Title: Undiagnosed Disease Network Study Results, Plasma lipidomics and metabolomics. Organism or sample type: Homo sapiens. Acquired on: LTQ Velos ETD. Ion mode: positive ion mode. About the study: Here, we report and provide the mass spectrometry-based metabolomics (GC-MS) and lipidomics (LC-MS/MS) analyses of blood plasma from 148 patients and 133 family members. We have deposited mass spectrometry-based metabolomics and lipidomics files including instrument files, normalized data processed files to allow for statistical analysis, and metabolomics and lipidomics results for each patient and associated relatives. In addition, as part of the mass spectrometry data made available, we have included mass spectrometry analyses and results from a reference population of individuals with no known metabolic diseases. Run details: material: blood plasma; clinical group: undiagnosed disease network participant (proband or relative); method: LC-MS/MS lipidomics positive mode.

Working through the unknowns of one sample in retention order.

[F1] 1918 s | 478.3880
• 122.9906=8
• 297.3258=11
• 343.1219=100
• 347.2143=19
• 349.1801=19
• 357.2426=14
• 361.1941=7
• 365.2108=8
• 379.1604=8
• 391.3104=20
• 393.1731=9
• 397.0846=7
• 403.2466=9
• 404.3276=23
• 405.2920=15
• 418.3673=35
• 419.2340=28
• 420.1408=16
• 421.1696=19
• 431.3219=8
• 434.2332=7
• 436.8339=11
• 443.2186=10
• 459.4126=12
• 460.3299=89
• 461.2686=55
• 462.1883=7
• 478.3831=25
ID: Ion formula probably C29H52NO4+. A better scan would help confirm this. Some main peaks are unassigned, so the spectrum may be mixed.

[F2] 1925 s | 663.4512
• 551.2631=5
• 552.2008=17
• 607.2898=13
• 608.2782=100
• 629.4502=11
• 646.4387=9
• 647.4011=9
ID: Composition C42H64O4P+; not identified further. A better scan would help confirm this. Some main peaks are unassigned, so the spectrum may be mixed.

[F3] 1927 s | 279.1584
• 149.0232=100 C8H5O3+
• 279.1575=4 precursor
ID: Ion C16H23O4+, likely [M+H]+ of C16H22O4; structure open. Likely class: Benzene and substituted derivatives.
Chance of each structure for C16H22O4 [M+H]+: Dibutyl phthalate, CCCCOC(=O)c1ccccc1C(=O)OCCCC (0.27); Diisobutyl phthalate, CC(C)COC(=O)c1ccccc1C(=O)OCC(C)C (0.07); Octyl hydrogen phthalate, CCCCCCCCOC(=O)c1ccccc1C(=O)O (0.07); not listed (0.59)

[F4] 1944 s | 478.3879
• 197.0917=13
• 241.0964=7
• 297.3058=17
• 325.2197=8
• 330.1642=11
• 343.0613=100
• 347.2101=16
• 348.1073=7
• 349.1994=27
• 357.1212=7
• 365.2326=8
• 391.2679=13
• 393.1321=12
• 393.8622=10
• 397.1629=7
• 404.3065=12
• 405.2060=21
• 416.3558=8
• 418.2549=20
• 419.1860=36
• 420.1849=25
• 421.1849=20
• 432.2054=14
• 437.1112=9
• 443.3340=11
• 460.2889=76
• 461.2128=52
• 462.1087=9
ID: Ion formula probably C29H52NO4+. Some main peaks are unassigned, so the spectrum may be mixed.

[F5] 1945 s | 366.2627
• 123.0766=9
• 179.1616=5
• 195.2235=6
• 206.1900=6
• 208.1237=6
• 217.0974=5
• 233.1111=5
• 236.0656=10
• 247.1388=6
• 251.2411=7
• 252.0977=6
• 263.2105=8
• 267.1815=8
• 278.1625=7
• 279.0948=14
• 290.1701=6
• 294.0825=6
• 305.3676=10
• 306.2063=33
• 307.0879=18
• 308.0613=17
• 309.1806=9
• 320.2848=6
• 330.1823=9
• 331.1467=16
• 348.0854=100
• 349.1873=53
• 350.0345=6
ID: Ion formula probably C21H36NO4+. A better scan would help confirm this. Some main peaks are unassigned, so the spectrum may be mixed.

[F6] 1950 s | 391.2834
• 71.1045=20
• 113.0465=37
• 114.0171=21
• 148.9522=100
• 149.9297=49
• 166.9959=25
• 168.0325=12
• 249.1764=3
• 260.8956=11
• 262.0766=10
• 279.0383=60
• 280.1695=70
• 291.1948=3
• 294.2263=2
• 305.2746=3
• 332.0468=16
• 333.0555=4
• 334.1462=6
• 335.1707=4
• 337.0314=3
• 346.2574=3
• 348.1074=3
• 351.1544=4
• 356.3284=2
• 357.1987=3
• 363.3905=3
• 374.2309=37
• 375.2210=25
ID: Composition C24H39O4+; not identified further. A better scan would help confirm this. Some main peaks are unassigned, so the spectrum may be mixed.

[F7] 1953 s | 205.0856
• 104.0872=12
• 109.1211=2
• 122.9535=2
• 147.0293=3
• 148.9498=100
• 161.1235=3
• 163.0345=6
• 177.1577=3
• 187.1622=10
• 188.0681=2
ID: Ion formula probably C12H13O3+. A better scan would help confirm this. Some main peaks are unassigned, so the spectrum may be mixed.

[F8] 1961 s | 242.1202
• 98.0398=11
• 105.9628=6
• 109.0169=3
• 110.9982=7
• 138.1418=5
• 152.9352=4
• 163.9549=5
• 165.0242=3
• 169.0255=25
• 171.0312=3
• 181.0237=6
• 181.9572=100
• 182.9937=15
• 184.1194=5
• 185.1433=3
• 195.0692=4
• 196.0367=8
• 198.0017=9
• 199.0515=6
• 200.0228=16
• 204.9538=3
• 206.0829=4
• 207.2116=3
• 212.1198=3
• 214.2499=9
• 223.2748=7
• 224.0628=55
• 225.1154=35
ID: Ion formula probably C12H20NO2S+. A better scan would help confirm this. Some main peaks are unassigned, so the spectrum may be mixed.

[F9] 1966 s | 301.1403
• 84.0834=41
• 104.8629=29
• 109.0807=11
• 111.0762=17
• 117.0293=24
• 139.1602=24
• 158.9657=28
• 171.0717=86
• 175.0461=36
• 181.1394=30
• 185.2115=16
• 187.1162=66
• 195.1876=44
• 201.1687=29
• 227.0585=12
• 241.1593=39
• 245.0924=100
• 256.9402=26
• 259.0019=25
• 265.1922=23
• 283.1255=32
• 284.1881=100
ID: Ion formula probably C16H22NaO4+. A better scan would help confirm this.

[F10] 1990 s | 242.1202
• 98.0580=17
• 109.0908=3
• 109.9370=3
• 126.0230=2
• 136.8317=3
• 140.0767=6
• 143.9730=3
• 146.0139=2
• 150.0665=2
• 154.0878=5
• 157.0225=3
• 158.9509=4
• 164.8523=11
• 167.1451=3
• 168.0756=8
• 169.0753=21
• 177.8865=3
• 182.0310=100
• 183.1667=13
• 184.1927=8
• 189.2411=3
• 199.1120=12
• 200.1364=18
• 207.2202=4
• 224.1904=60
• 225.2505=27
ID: Ion formula probably C12H20NO2S+. A better scan would help confirm this. Some main peaks are unassigned, so the spectrum may be mixed.

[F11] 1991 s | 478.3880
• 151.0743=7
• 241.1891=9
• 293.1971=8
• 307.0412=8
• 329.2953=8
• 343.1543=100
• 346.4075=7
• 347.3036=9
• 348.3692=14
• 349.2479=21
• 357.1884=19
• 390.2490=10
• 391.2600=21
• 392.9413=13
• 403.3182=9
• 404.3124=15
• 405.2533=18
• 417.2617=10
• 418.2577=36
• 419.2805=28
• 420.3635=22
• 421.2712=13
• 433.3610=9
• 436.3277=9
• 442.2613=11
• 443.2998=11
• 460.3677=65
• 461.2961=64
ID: Ion formula probably C29H52NO4+. A better scan would help confirm this. Some main peaks are unassigned, so the spectrum may be mixed.

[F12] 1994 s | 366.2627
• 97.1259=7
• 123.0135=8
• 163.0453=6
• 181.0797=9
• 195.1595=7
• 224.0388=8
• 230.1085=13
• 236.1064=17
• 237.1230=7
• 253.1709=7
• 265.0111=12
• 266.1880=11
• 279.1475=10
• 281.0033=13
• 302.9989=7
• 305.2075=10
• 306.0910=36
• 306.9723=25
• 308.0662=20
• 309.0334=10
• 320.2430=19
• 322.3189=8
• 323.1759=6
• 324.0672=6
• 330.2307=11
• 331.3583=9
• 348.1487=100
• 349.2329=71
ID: Ion formula probably C21H36NO4+. Some main peaks are unassigned, so the spectrum may be mixed.

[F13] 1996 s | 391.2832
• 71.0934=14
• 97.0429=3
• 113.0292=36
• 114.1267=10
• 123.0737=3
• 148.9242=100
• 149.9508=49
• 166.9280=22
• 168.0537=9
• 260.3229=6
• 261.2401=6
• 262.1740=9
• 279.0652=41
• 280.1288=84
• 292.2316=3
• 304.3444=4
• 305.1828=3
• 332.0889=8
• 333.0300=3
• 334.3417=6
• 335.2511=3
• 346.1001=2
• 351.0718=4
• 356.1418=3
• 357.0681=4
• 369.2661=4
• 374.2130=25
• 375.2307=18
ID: Composition C24H39O4+; not identified further. A better scan would help confirm this. Some main peaks are unassigned, so the spectrum may be mixed.

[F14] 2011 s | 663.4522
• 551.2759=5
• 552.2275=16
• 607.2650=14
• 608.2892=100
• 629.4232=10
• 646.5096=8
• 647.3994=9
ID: Composition C42H64O4P+; not identified further. A better scan would help confirm this. Some main peaks are unassigned, so the spectrum may be mixed.

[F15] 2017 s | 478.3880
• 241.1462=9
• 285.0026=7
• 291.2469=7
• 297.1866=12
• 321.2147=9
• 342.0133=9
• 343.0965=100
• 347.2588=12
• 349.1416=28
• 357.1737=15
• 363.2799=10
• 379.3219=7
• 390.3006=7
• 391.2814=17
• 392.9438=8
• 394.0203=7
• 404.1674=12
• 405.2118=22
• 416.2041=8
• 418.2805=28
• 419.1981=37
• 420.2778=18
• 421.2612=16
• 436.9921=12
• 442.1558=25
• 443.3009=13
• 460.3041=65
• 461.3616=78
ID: Ion formula probably C29H52NO4+. Some main peaks are unassigned, so the spectrum may be mixed.

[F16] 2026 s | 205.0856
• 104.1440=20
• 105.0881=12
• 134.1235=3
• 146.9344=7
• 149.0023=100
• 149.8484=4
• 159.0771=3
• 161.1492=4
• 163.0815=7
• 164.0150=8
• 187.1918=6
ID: Ion formula probably C12H13O3+. A better scan would help confirm this. Some main peaks are unassigned, so the spectrum may be mixed.

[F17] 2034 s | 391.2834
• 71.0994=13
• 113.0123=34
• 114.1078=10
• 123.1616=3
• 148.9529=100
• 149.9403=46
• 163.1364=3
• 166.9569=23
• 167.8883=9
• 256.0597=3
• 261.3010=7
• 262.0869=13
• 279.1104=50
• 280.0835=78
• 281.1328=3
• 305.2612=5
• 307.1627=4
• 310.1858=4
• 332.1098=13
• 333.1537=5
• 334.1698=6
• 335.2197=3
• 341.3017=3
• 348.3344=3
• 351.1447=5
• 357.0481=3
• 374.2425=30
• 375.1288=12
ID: Ion formula probably C24H39O4+. Some main peaks are unassigned, so the spectrum may be mixed.

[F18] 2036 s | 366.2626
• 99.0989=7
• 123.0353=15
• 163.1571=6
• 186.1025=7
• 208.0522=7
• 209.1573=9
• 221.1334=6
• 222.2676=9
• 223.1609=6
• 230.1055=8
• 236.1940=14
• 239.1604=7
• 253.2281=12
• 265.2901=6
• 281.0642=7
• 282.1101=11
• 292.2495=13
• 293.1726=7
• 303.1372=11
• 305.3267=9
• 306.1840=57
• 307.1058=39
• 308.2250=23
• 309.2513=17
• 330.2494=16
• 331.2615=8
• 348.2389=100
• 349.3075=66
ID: Ion formula probably C21H36NO4+. A better scan would help confirm this. Some main peaks are unassigned, so the spectrum may be mixed.
